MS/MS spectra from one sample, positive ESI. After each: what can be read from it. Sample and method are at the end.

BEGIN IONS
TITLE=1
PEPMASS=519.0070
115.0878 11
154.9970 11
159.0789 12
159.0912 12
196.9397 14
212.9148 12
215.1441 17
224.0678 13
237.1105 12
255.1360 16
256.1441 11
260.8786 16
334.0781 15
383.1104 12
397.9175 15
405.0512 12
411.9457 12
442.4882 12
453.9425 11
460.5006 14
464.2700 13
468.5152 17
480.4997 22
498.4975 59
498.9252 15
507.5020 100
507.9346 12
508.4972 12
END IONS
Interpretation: Fragments with one fitting formula: 159.0912 C10H11N2+, 115.0878 C5H11N2O+. No confident formula. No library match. It comes off at 3.1 min.

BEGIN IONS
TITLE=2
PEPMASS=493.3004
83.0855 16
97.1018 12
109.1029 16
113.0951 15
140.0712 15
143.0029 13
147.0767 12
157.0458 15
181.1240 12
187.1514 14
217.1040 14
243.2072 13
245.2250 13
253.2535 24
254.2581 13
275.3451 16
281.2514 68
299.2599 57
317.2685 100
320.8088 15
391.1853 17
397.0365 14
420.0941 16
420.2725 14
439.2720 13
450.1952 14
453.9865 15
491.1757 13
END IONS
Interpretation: Mass differences fit C6H8O6 to 317.2685. Fragments with one fitting formula: 140.0712 C7H10NO2+, 97.1018 C7H13+, 83.0855 C6H11+. No confident formula. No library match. It comes off at 4.8 min.

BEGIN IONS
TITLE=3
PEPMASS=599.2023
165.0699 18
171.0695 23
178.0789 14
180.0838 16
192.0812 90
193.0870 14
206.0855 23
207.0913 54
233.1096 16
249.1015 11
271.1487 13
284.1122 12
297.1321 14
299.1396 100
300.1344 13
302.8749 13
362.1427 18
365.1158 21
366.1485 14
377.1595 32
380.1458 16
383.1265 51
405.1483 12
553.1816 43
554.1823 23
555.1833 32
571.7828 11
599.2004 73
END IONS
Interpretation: Mass differences fit CH3NO to 554.1823. Tentative composition C28H32ClN6O7+. It comes off at 4.5 min.
Chance of each structure for C28H31ClN6O7 [M+H]+: 0.30 losartan n2-glucuronide, CCCCc1nc(Cl)c(CO)n1Cc1ccc(-c2ccccc2-c2nnn(C3OC(C(=O)O)C(O)C(O)C3O)n2)cc1; 0.09 CCCCc1nc(Cl)c(CO)n1Cc1ccc(-c2ccccc2-c2nnnn2C2OC(C(=O)O)C(O)C(O)C2O)cc1; 0.61 not listed

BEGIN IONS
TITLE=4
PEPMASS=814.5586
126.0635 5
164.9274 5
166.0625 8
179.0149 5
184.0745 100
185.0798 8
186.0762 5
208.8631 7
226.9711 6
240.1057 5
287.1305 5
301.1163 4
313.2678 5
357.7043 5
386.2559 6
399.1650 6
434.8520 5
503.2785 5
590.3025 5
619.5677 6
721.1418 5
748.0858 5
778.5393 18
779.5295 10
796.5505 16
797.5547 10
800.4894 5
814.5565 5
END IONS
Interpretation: Mass differences fit H2O to 796.5505, 2 H2O to 778.5393. A weak lead: PC 36:4;O2, C44H80NO10P, [M+H]+. It comes off at 8.9 min.

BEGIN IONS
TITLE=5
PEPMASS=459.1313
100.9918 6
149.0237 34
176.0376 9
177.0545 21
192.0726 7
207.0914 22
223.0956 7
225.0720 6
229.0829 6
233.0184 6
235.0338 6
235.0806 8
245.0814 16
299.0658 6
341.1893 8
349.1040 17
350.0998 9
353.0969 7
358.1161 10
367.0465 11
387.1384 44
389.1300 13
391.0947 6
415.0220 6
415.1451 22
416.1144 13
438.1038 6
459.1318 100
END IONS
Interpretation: Tentative composition C22H21ClN6NaO2+. It comes off at 5.3 min.

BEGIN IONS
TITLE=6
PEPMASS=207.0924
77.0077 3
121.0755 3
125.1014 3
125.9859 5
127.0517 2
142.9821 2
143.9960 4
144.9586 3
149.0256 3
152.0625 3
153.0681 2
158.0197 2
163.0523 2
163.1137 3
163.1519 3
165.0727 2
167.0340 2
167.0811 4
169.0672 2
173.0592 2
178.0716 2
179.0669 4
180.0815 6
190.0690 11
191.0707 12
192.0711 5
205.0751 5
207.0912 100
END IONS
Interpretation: Mass differences fit HCN to 180.0815. Tentative composition C14H11N2+. The call may need more than this one scan. It comes off at 5.3 min.

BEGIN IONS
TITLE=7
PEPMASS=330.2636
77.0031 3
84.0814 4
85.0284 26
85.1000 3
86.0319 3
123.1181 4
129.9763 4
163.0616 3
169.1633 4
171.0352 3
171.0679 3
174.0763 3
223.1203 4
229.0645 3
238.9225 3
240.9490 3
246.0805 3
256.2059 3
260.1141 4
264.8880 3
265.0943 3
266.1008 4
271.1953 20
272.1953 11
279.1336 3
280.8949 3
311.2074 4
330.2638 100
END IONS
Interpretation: A weak lead: CAR 11:0, C18H35NO4, [M+H]+. It comes off at 5.2 min.

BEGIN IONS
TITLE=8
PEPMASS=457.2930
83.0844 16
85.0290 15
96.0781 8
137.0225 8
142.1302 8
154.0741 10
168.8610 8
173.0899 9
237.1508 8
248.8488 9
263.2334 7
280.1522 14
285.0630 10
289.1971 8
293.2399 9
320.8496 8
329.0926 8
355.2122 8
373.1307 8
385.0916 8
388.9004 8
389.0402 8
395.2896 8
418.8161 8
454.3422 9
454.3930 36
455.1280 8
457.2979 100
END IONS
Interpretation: Fragments with one fitting formula: 85.0290 C4H5O2+. No confident formula. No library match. It comes off at 8.9 min.

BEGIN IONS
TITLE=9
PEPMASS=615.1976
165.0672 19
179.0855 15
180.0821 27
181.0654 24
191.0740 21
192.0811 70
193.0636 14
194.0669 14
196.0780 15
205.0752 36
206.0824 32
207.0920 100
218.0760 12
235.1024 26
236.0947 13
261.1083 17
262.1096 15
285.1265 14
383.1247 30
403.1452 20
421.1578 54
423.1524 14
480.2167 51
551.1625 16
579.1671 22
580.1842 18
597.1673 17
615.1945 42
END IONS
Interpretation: Tentative composition C28H32ClN6O8+. It comes off at 4.1 min.
Chance of each structure for C28H31ClN6O8 [M+H]+: 0.06 O=C(O)C1OC(n2nnc(-c3ccccc3-c3ccc(Cn4c(CCCCO)nc(Cl)c4CO)cc3)n2)C(O)C(O)C1O (in silico); 0.06 O=C(O)C1OC(n2nnnc2-c2ccccc2-c2ccc(Cn3c(CCCCO)nc(Cl)c3CO)cc2)C(O)C(O)C1O (in silico); 0.88 not listed

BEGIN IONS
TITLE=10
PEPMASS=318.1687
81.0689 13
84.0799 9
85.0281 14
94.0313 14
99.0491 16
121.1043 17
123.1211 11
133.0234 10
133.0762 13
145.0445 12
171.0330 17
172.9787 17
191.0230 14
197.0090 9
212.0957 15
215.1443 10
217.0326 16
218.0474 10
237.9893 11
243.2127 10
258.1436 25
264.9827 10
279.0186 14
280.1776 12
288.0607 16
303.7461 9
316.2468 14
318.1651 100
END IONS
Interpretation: Fragments with one fitting formula: 133.0762 C8H9N2+, 85.0281 C4H5O2+. No confident formula. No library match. It comes off at 4.9 min.

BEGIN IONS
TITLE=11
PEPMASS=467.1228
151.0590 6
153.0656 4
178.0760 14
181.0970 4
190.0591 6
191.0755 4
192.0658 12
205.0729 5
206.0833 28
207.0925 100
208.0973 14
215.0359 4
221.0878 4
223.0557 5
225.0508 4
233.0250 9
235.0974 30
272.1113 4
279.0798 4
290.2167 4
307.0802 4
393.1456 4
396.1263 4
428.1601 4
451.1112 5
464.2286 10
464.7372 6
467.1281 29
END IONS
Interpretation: Tentative composition C22H20ClN6O4+. It comes off at 3.7 min.
Chance of each structure for C22H19ClN6O4 [M+H]+: 0.20 O=Cc1c(Cl)nc(C(O)CCC(=O)O)n1Cc1ccc(-c2ccccc2-c2nn[nH]n2)cc1 (in silico); 0.80 not listed

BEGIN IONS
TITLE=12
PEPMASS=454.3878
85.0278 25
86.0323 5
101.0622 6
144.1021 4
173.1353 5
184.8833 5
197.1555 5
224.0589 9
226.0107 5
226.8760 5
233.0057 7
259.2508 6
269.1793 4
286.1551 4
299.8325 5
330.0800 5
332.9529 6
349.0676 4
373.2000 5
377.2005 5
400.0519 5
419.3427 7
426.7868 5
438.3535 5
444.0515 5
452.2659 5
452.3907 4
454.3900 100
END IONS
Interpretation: Tentative composition C27H52NO4+. This scan alone may not settle the call. It comes off at 8.8 min.

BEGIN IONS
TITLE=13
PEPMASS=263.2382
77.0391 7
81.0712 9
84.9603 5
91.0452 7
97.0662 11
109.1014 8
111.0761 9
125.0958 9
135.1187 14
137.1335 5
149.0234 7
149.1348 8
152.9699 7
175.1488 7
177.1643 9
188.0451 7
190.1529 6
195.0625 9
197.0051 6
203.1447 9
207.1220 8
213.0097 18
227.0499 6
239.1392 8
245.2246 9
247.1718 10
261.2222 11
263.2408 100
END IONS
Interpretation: Fragments with one fitting formula: 137.1335 C10H17+, 109.1014 C8H13+, 77.0391 C6H5+. No confident formula. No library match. It comes off at 9.0 min.

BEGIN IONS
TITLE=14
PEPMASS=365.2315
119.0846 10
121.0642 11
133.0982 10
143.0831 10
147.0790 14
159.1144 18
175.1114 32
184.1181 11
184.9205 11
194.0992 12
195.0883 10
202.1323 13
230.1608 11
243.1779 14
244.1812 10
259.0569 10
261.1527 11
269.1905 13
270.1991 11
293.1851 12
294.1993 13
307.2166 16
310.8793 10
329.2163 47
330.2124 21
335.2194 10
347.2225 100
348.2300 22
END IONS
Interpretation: Mass differences fit H2O to 347.2225. Composition C21H33O5+; not identified further. This scan alone may not settle the call. It comes off at 3.6 min.

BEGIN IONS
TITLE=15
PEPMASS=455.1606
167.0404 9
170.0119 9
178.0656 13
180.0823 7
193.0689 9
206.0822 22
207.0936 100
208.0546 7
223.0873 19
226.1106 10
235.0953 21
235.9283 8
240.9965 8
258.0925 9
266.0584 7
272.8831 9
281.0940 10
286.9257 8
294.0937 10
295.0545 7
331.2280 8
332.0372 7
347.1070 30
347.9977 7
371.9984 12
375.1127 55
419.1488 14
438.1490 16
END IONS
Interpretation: Tentative composition C22H24ClN6O3+. It comes off at 3.4 min.
Chance of each structure for C22H23ClN6O3 [M+H]+: 0.05 CC(O)C(O)Cc1nc(Cl)c(CO)n1Cc1ccc(-c2ccccc2-c2nn[nH]n2)cc1 (in silico); 0.03 CC(O)CC(O)c1nc(Cl)c(CO)n1Cc1ccc(-c2ccccc2-c2nn[nH]n2)cc1 (in silico); 0.03 OCCCC(O)c1nc(Cl)c(CO)n1Cc1ccc(-c2ccccc2-c2nn[nH]n2)cc1 (in silico); 0.89 not listed

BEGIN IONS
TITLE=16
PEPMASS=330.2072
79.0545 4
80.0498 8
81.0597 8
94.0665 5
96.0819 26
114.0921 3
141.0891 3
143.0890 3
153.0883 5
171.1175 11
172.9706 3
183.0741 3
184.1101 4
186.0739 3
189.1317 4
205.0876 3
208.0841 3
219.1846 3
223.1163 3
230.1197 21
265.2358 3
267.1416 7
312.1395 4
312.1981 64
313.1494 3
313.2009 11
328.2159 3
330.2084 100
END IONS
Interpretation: Mass differences fit H2O to 312.1981. C20H28NO3+; most likely C20H27NO3 as [M+H]+. No structure assigned. This scan alone may not settle the call. It comes off at 4.4 min.
Chance of each structure for C20H27NO3 [M+H]+: 0.32 N-desethyloxybutynin, CCNCC#CCOC(=O)C(O)(c1ccccc1)C1CCCCC1; 0.06 Hetisine, C=C1CC23CC4C5C6(C)CC(O)CC57C(C2C(O)C1C(O)C37)N4C6; 0.62 not listed

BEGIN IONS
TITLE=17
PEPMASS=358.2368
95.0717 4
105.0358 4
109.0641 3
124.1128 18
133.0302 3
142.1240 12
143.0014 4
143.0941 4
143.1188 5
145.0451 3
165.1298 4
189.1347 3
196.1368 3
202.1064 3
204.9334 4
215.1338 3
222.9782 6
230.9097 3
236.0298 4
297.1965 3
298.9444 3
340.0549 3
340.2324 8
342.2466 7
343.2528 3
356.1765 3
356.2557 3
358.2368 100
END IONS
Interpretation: Tentative composition C22H32NO3+. This scan alone may not settle the call. It comes off at 4.7 min.

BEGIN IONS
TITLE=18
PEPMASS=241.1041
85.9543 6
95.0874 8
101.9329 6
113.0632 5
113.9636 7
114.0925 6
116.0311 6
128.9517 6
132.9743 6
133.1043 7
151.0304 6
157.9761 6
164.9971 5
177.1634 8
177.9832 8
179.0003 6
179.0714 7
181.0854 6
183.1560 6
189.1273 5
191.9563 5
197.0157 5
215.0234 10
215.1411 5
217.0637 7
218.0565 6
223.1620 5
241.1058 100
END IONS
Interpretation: No confident formula. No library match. It comes off at 4.3 min.

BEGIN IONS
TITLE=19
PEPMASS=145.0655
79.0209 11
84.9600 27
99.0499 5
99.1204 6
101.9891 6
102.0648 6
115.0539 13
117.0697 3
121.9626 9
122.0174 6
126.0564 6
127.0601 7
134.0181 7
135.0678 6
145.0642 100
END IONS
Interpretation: Mass differences fit CH2O to 115.0539. Fragments with one fitting formula: 117.0697 C9H9+, 115.0539 C9H7+. No confident formula. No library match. It comes off at 3.9 min.

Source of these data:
Organism: Homo sapiens
Instrument: maXis 4G
Preparation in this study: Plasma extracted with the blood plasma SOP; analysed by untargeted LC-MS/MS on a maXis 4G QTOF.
Sample metadata: clinical group: liver cirrhosis; material: blood plasma
Data set: Nobel twin study blood plasma
